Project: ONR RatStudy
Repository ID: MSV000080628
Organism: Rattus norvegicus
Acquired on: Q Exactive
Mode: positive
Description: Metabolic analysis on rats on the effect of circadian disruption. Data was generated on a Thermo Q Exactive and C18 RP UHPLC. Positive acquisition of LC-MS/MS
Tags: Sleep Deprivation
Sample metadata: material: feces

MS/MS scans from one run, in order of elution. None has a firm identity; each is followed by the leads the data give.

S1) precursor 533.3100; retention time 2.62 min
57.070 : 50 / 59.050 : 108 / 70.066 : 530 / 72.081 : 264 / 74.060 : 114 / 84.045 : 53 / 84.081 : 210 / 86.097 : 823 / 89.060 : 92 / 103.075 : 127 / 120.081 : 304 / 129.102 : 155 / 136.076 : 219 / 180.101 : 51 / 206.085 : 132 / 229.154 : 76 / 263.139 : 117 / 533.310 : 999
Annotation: Low-mass fragments fit 136.076 C8H10NO+, 120.081 C8H10N+, 89.060 C4H9O2+, 86.097 C5H12N+, 84.081 C5H10N+, 84.045 C4H6NO+, 74.060 C3H8NO+, 72.081 C4H10N+, 70.066 C4H8N+, 59.050 C3H7O+, 57.070 C4H9+. Possible markers: 136.076 (tyrosine immonium), 120.081 (phenylalanine immonium), 86.097 (leucine or isoleucine immonium). Formula: undetermined. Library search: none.

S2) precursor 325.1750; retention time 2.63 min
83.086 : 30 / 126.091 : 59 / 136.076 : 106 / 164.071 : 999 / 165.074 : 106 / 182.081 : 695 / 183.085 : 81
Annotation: Best ion formula, uncertain: C16H25N2O5+. The call may need more than this one scan. Confidence 0.58.
Assigned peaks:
126.091 = C7H12NO+
136.076 = C8H10NO+
164.071 = C9H10NO2+
182.081 = C9H12NO3+

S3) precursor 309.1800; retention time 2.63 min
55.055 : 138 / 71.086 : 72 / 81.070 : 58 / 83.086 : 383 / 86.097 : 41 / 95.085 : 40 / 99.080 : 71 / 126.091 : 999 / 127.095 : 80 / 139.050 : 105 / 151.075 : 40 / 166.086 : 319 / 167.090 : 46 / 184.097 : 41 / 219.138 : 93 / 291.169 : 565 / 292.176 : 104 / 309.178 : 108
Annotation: Best ion formula, uncertain: C16H25N2O4+. The call may need more than this one scan. Confidence 0.65.
Assigned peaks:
55.055 = C4H7+
71.086 = C5H11+
81.070 = C6H9+
83.086 = C6H11+
86.097 = C5H12N+
95.085 = C7H11+
99.080 = C6H11O+
126.091 = C7H12NO+
139.050 = C6H7N2O2+
166.086 = C9H12NO2+
184.097 = C9H14NO3+
219.138 = C14H19O2+ loss of C2H6N2O2
291.169 = C16H23N2O3+ loss of H2O
309.178 = C16H25N2O4+ precursor

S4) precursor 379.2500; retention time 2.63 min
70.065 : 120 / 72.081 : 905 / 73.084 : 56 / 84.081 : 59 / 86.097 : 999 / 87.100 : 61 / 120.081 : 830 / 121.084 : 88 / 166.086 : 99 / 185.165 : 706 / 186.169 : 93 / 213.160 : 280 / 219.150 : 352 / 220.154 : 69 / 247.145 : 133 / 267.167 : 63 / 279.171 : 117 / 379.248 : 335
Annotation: Low-mass fragments fit 120.081 C8H10N+, 86.097 C5H12N+, 84.081 C5H10N+, 72.081 C4H10N+, 70.065 C4H8N+. Possible markers: 120.081 (phenylalanine immonium), 86.097 (leucine or isoleucine immonium). Formula: undetermined. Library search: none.

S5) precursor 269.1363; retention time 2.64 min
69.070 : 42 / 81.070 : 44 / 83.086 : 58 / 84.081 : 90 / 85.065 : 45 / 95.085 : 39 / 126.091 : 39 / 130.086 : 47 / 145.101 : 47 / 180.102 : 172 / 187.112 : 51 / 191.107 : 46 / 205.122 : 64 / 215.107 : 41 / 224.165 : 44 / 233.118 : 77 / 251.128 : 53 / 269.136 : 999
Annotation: Low-mass fragments fit 145.101 C11H13+, 95.085 C7H11+, 84.081 C5H10N+, 83.086 C6H11+, 81.070 C6H9+, 69.070 C5H9+. Possible markers: 84.081 (lysine or pipecolate immonium). Formula: undetermined. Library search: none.

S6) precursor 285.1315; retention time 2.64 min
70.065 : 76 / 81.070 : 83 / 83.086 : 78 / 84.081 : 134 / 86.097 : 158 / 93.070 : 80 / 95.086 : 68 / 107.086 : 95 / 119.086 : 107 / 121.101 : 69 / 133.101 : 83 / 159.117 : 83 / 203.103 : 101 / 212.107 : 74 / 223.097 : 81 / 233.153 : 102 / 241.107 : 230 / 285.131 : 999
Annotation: Low-mass fragments fit 159.117 C12H15+, 133.101 C10H13+, 121.101 C9H13+, 119.086 C9H11+, 107.086 C8H11+, 95.086 C7H11+, 93.070 C7H9+, 86.097 C5H12N+, 84.081 C5H10N+, 83.086 C6H11+, 81.070 C6H9+, 70.065 C4H8N+. Possible markers: 86.097 (leucine or isoleucine immonium), 84.081 (lysine or pipecolate immonium), 70.065 (proline immonium). Formula: undetermined. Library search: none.

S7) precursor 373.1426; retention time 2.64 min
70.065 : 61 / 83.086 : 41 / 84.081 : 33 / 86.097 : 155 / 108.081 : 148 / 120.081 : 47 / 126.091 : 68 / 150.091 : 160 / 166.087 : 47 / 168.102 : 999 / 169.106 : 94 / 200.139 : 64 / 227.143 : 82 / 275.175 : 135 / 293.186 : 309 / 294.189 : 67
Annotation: Mass differences fit SO3 to 293.186. Low-mass fragments fit 108.081 C7H10N+, 86.097 C5H12N+, 70.065 C4H8N+. Possible markers: 86.097 (leucine or isoleucine immonium). Ranked ion formulas (unconfirmed): C16H25N2O6S+, score 0.12. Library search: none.

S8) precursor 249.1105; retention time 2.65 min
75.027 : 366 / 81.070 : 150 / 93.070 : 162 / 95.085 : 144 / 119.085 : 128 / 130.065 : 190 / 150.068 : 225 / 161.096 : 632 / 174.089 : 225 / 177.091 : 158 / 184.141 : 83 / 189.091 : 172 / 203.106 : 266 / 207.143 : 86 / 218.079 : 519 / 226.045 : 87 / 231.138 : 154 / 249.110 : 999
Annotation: Mass differences fit CH2O2 to 203.106. Low-mass fragments fit 130.065 C9H8N+, 119.085 C9H11+, 95.085 C7H11+, 93.070 C7H9+, 81.070 C6H9+. Possible markers: 130.065 (indole methylene). Formula: undetermined. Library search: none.
